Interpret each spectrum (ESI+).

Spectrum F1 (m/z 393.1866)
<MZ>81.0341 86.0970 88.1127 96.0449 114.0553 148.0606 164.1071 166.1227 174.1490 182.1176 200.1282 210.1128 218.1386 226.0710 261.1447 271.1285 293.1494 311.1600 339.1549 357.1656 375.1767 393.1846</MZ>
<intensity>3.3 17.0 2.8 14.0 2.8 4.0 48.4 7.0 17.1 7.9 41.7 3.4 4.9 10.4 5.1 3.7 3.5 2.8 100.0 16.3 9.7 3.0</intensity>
<annotation>"" "C5H12N+" "" "C5H6NO+" "" "" "C10H14NO+" "C10H16NO+" "C9H20NO2+" "C10H16NO2+" "C10H18NO3+" "" "C10H20NO4+" "" "C11H21N2O5+" "" "" "" "C16H23N2O6+ (3 H2O lost)" "C16H25N2O7+ (2 H2O lost)" "C16H27N2O8+ (H2O lost)" "precursor"</annotation>
Result: Tentative composition C16H29N2O9+. (p = 0.59). tR 0.6 min.
Possible structures for C16H28N2O9 [M+H]+ (probability): CC(C)CC(NCC1(O)OCC(O)C1O)C(=O)NC(CCC(=O)O)C(=O)O (in silico): 12%; none of these: 88%

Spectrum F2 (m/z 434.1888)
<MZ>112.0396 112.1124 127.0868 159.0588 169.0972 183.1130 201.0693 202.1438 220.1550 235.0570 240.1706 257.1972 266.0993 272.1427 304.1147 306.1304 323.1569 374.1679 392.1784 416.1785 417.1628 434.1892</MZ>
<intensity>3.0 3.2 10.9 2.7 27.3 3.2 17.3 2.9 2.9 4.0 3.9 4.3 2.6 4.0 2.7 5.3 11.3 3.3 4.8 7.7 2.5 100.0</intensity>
<annotation>"C5H6NO2+" "C7H14N+" "C6H11N2O+" "C6H11N2OS+" "C8H13N2O2+" "C9H15N2O2+" "C8H13N2O2S+" "C10H20NO3+" "C10H22NO4+" "" "C12H22N3O2+" "C12H25N4O2+" "C9H20N3O2S2+" "C12H22N3O2S+" "C12H22N3O2S2+" "C12H24N3O2S2+" "C12H27N4O2S2+" "C15H28N5O2S2+ (C2H4O2 lost)" "C15H30N5O3S2+ (C2H2O lost)" "C17H30N5O3S2+ (H2O lost)" "C17H29N4O4S2+ (NH3 lost)" "precursor"</annotation>
Result: Ion C17H32N5O4S2+, likely [M+H]+ of C17H31N5O4S2; structure open. Class: Carboxylic acids and derivatives. (p = 0.86). tR 0.6 min.

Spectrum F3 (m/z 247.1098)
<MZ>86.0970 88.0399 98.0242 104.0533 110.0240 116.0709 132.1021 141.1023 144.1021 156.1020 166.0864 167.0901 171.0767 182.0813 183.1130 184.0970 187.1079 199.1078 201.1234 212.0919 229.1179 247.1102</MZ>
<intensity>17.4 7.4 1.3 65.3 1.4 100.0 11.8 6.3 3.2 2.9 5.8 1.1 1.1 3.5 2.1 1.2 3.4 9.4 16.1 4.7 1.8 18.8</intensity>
<annotation>"C5H12N+" "C3H6NO2+" "" "C4H10NS+" "" "C5H10NO2+" "C6H14NO2+" "C7H13N2O+" "" "" "C9H12NO2+ (CH7NOS lost)" "" "" "" "" "" "" "C9H15N2O3+ (CH4S lost)" "C9H17N2O3+ (CH2S lost)" "" "" "precursor"</annotation>
Result: [M+H]+ of C10H18N2O3S; probably Methionylproline, CSCCC(N)C(=O)N1CCCC1C(=O)O or a near isomer. (p = 0.70). tR 0.9 min.
Possible structures for C10H18N2O3S [M+H]+ (probability): Methionylproline, CSCCC(N)C(=O)N1CCCC1C(=O)O: 70%; none of these: 30%

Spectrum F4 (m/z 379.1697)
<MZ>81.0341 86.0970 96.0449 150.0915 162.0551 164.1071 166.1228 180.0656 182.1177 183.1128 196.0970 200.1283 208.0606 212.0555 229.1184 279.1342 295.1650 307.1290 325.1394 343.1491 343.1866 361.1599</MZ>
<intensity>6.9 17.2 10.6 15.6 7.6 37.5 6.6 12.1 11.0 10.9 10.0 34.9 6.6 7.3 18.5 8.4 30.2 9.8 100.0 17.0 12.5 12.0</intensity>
<annotation>"C5H5O+" "C5H12N+" "C5H6NO+" "C9H12NO+" "C9H8NO2+" "C10H14NO+" "C10H16NO+" "C9H10NO3+" "C10H16NO2+" "C9H15N2O2+" "C10H14NO3+" "C10H18NO3+" "C10H10NO4+" "" "C10H17N2O4+" "C14H19N2O4+" "" "C15H19N2O5+ (H8O4 lost)" "C15H21N2O6+ (3 H2O lost)" "C15H23N2O7+ (2 H2O lost)" "" "C15H25N2O8+ (H2O lost)"</annotation>
Result: Tentative composition C15H27N2O9+. This scan alone may not settle the call. (p = 0.67). tR 0.6 min.
Possible structures for C15H26N2O9 [M+H]+ (probability): CC(C)C(NCC1(O)OCC(O)C1O)C(=O)NC(CCC(=O)O)C(=O)O (in silico): 11%; none of these: 89%

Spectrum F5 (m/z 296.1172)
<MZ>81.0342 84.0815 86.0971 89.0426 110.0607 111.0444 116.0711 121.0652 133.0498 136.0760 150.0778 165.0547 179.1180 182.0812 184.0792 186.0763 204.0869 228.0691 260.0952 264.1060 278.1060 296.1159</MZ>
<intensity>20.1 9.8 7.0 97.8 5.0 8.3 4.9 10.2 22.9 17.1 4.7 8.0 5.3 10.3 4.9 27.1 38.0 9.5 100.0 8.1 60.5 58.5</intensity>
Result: Mass differences fit H2O to 278.1060. Small ions: 136.0760 C8H10NO+, 121.0652 C8H9O+, 111.0444 C6H7O2+, 110.0607 C6H8NO+, 86.0971 C5H12N+, 84.0815 C5H10N+, 81.0342 C5H5O+. Formula candidates: C11H22NO6S+ (94% of fragment height). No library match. tR 0.7 min.

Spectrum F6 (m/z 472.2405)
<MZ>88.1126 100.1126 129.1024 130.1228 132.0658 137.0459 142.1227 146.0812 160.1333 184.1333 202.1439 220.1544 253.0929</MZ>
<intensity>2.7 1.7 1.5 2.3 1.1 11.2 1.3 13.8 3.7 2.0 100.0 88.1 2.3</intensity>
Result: Small ions: 146.0812 C6H12NO3+. No confident formula. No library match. tR 0.6 min.

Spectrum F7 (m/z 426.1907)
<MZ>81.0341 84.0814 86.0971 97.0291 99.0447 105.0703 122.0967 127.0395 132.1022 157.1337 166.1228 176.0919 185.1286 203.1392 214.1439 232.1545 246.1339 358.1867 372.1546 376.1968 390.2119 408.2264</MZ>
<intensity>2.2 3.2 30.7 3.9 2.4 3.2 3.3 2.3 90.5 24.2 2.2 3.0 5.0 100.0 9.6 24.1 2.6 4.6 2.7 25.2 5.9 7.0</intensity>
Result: Small ions: 132.1022 C6H14NO2+, 86.0971 C5H12N+. No confident formula. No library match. tR 0.8 min.

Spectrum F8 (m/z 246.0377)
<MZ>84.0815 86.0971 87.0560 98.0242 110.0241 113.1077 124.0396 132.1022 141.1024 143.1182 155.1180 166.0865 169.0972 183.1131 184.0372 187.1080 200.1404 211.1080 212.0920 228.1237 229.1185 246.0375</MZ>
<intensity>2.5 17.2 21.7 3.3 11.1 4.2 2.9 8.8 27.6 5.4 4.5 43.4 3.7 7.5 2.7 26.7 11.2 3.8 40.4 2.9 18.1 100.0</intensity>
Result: Tentative composition C10H9NNaO5+. This ion alone may not settle the call. Some main peaks are unassigned, so the spectrum may be mixed. tR 0.8 min.

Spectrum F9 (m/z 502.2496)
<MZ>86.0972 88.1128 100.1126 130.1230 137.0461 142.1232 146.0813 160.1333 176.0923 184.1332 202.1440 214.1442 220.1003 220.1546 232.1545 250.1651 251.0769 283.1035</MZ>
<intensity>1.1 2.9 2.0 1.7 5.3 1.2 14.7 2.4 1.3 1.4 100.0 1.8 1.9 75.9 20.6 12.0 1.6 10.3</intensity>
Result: Formula candidates: C20H40NO13+ (93% of fragment height). The first would be C20H36O13 as [M+NH4]+. Assuming C20H40NO13+: main product ions: 283.1035 C10H19O9+, 250.1651 C11H24NO5+, 232.1545 C11H22NO4+, 220.1546 C10H22NO4+, 202.1440 C10H20NO3+. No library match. tR 0.7 min.

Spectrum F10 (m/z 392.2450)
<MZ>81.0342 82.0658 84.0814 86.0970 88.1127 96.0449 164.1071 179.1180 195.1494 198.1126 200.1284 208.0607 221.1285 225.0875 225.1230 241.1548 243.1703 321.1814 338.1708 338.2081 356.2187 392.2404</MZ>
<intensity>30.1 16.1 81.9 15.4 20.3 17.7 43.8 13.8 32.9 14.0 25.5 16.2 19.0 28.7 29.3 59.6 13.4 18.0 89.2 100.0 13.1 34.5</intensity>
<annotation>"C5H5O+" "C5H8N+" "C5H10N+" "C5H12N+" "C5H14N+" "C5H6NO+" "C10H14NO+" "" "" "C10H16NO3+" "C10H18NO3+" "C10H10NO4+" "" "" "" "" "" "" "" "C19H30O5+•" "" "precursor"</annotation>
Result: Tentative composition C22H34NO5+. This spectrum alone may not be enough to confirm it. (p = 0.55). tR 0.5 min.

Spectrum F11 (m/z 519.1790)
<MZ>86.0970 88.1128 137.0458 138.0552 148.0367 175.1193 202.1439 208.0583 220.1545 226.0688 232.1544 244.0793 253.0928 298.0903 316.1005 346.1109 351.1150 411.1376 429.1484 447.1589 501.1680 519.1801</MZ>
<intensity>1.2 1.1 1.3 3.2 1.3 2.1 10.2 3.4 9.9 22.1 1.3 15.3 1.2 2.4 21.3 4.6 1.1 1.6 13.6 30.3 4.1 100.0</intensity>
<annotation>"" "" "C4H9O5+" "C7H8NO2+" "C6H7NNaO2+" "" "C10H20NO3+" "C8H11NNaO4+" "C10H22NO4+" "C8H13NNaO5+" "C11H22NO4+" "C8H15NNaO6+" "" "C11H17NNaO7+" "C11H19NNaO8+" "C12H21NNaO9+" "" "C16H24N2NaO9+" "C16H26N2NaO10+ (C3H6O3 lost)" "C16H28N2NaO11+ (C3H4O2 lost)" "C19H30N2NaO12+ (H2O lost)" "precursor"</annotation>
Result: Likely (NAG)(NAM)-None, CC(=O)NC1C(OC2C(CO)OC(O)C(NC(C)=O)C2OC(C)C(=O)O)OC(CO)C(O)C1O (C19H32N2O13, [M+Na]+). Class: Organooxygen compounds. (p = 0.73). tR 0.5 min.
Possible structures for C19H32N2O13 [M+Na]+ (probability): (NAG)(NAM)-None, CC(=O)NC1C(OC2C(CO)OC(O)C(NC(C)=O)C2OC(C)C(=O)O)OC(CO)C(O)C1O: 73%; CC(=O)NC(C=O)C(OC(C)C(=O)O)C(OC1OC(CO)C(O)C(O)C1NC(C)=O)C(O)CO: 10%; beta-MurNAc-(1->4)-GlcpNAc, CC(=O)NC1C(O)OC(CO)C(OC2OC(CO)C(O)C(OC(C)C(=O)O)C2NC(C)=O)C1O: 3%; none of these: 14%

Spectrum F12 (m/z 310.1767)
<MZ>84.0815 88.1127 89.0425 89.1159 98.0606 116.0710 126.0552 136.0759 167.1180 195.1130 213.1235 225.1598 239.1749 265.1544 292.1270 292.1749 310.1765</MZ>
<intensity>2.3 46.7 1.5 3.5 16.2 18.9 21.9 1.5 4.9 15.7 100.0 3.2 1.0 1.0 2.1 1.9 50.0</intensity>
<annotation>"" "C5H14N+" "" "" "C5H8NO+" "C5H10NO2+" "C6H8NO2+" "" "C9H15N2O+" "C10H15N2O2+" "C10H17N2O3+ (C5H7NO lost)" "" "" "" "" "" "precursor"</annotation>
Result: [M+H]+ of C15H23N3O4; probably Pro-Pro-Pro, O=C(O)C1CCCN1C(=O)C1CCCN1C(=O)C1CCCN1 or a near isomer. Class: Polypeptides. (p = 0.74). tR 0.5 min.
Possible structures for C15H23N3O4 [M+H]+ (probability): Pro-Pro-Pro, O=C(O)C1CCCN1C(=O)C1CCCN1C(=O)C1CCCN1: 74%; none of these: 26%

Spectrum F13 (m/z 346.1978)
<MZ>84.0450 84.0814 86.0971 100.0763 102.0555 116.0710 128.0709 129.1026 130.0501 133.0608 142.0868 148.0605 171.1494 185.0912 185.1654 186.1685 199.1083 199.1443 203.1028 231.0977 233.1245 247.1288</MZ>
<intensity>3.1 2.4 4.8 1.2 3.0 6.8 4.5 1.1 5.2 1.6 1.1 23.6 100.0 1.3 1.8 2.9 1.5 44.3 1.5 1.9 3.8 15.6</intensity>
<annotation>"" "" "C5H12N+" "" "" "C5H10NO2+" "C6H10NO2+" "" "C5H8NO3+" "" "" "C5H10NO4+" "C9H19N2O+" "" "" "" "" "C10H19N2O2+" "" "" "" "C10H19N2O5+ (C5H9NO lost)"</annotation>
Result: Tentatively Val-Val-Glu, CC(C)C(N)C(=O)NC(C(=O)NC(CCC(=O)O)C(=O)O)C(C)C or a related isomer (C15H27N3O6, [M+H]+). Class: Polypeptides. (p = 0.53). tR 0.6 min.
Possible structures for C15H27N3O6 [M+H]+ (probability): Val-Val-Glu, CC(C)C(N)C(=O)NC(C(=O)NC(CCC(=O)O)C(=O)O)C(C)C: 53%; none of these: 47%

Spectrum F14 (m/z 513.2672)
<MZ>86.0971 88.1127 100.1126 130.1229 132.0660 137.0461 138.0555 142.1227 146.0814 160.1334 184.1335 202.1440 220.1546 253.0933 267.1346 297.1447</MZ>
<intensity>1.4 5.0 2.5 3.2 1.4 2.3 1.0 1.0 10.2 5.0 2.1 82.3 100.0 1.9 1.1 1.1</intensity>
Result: Small ions: 146.0814 C6H12NO3+. No confident formula. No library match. tR 0.5 min.

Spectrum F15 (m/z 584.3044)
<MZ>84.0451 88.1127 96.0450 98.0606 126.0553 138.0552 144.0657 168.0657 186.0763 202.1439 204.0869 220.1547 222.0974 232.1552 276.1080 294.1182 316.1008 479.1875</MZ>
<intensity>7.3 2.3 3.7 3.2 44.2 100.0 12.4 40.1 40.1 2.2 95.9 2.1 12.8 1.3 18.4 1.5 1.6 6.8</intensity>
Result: Small ions: 144.0657 C6H10NO3+, 138.0552 C7H8NO2+, 126.0553 C6H8NO2+, 84.0451 C4H6NO+. Formula candidates: C27H47NNaO11+ (96% of fragment height). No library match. tR 0.5 min.

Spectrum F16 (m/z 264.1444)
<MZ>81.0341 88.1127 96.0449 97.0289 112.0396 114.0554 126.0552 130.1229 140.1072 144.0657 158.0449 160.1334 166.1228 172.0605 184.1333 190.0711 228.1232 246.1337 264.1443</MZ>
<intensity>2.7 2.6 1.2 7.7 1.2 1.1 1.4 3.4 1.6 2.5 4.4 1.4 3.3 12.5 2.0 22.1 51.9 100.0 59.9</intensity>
<annotation>"" "" "" "C5H5O2+" "" "" "" "" "" "" "" "" "" "" "" "C7H12NO5+ (C4H10O lost)" "C11H18NO4+ (2 H2O lost)" "C11H20NO5+ (H2O lost)" "precursor"</annotation>
Result: Tentatively 3,4,5,6-tetrahydroxy-N-(3-methylbutyl)oxane-2-carboxamide, CC(C)CCNC(=O)C1OC(O)C(O)C(O)C1O or a related isomer (C11H21NO6, [M+H]+). Class: Organooxygen compounds. (p = 0.58). tR 0.9 min.
Possible structures for C11H21NO6 [M+H]+ (probability): 3,4,5,6-tetrahydroxy-N-(3-methylbutyl)oxane-2-carboxamide, CC(C)CCNC(=O)C1OC(O)C(O)C(O)C1O: 58%; 3,4,5,6-tetrahydroxy-N-pentyloxane-2-carboxamide, CCCCCNC(=O)C1OC(O)C(O)C(O)C1O: 15%; none of these: 27%

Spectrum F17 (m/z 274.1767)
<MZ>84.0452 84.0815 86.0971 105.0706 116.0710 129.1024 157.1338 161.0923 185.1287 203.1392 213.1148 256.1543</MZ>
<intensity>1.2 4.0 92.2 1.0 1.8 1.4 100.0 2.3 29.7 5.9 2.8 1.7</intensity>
<annotation>"" "" "C5H12N+" "" "" "" "C8H17N2O+" "" "C9H17N2O2+ (C3H7NO2 lost)" "C9H19N2O3+ (C3H5NO lost)" "" ""</annotation>
Result: Ion C12H24N3O4+, likely [M+H]+ of C12H23N3O4; structure open. Class: Polypeptides. (p = 0.99). tR 0.8 min.
Possible structures for C12H23N3O4 [M+H]+ (probability): Ile-Ala-Ala, CCC(C)C(N)C(=O)NC(C)C(=O)NC(C)C(=O)O: 13%; Leu-Ala-Ala, CC(C)CC(N)C(=O)NC(C)C(=O)NC(C)C(=O)O: 7%; Ala-Ile-Ala, CCC(C)C(NC(=O)C(C)N)C(=O)NC(C)C(=O)O: 5%; Ala-Leu-Ala, CC(C)CC(NC(=O)C(C)N)C(=O)NC(C)C(=O)O: 3%; none of these: 72%

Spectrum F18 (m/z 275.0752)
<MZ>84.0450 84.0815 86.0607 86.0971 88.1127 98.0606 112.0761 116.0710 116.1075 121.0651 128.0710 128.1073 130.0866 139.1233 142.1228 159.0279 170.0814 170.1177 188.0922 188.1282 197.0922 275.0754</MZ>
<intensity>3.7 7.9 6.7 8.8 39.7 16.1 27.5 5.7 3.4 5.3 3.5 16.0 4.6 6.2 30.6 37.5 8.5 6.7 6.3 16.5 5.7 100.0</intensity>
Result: Ion formula C10H12N4NaO4+; adduct and structure open. This scan alone may not settle the call. tR 0.6 min.

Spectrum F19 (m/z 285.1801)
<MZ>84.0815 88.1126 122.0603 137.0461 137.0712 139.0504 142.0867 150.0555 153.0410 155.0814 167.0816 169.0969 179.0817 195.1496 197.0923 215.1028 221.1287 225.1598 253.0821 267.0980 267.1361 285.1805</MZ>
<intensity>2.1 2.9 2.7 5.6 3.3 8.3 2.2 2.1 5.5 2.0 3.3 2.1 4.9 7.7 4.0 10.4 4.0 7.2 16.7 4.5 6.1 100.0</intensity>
<annotation>"C5H10N+" "C5H14N+" "C7H8NO+" "" "C7H9N2O+" "C6H7N2O2+" "C7H12NO2+" "C8H8NO2+" "" "C7H11N2O2+" "C8H11N2O2+" "C8H13N2O2+" "" "C11H19N2O+ (C3H6O3 lost)" "C9H13N2O3+ (C5H12O lost)" "C9H15N2O4+ (C5H10 lost)" "C12H17N2O2+ (C2H8O2 lost)" "C12H21N2O2+ (C2H4O2 lost)" "" "" "" "precursor"</annotation>
Result: Ion C14H25N2O4+, likely [M+H]+ of C14H24N2O4; structure open. (p = 0.74). tR 0.5 min.

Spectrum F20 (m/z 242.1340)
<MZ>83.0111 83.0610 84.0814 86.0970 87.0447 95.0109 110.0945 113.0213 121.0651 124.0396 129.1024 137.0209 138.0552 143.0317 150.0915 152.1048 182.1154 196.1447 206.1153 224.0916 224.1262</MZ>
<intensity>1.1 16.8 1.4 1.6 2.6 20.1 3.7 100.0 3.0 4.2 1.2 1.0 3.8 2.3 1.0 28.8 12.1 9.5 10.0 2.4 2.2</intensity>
<annotation>"" "" "" "" "" "C3H4NaO2+" "" "C3H6NaO3+" "" "" "" "" "" "" "" "C7H15NNaO+ (C3H6O3 lost)" "C8H17NNaO2+ (C2H4O2 lost)" "" "" "" ""</annotation>
Result: Tentative composition C10H21NNaO4+. (p = 0.86). tR 0.7 min.

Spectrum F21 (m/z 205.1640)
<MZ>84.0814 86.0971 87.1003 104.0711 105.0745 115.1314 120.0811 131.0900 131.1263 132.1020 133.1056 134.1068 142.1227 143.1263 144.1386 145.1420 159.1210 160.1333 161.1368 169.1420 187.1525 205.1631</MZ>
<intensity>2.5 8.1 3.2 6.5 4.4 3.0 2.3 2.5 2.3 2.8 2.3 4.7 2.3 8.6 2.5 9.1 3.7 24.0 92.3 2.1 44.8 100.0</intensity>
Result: Tentative composition C10H22NO3+. What was isolated is the M+1 isotope of that ion. tR 0.7 min.

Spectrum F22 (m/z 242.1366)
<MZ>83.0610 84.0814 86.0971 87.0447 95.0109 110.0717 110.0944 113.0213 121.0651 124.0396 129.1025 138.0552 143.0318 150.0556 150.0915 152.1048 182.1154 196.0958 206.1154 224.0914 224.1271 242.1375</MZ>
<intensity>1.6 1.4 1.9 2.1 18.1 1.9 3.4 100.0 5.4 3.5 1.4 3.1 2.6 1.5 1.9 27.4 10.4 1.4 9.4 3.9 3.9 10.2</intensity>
<annotation>"" "" "" "" "C3H4NaO2+" "" "" "C3H6NaO3+" "C8H9O+" "" "" "" "" "" "" "C7H15NNaO+ (C3H6O3 lost)" "C8H17NNaO2+ (C2H4O2 lost)" "" "" "" "" "precursor"</annotation>
Result: Ion C10H21NNaO4+, likely [M+Na]+ of C10H21NO4; structure open. (p = 0.87). tR 0.6 min.

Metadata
Species: Mus musculus
Acquired on: Q Exactive
Preparation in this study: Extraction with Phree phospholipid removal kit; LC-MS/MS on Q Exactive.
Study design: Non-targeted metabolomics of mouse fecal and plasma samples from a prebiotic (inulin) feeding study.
Material: feces
Treatment: inulin prebiotic
Extract: Phree phospholipid removal kit
Study: Plasma and Fecal Samples
Repository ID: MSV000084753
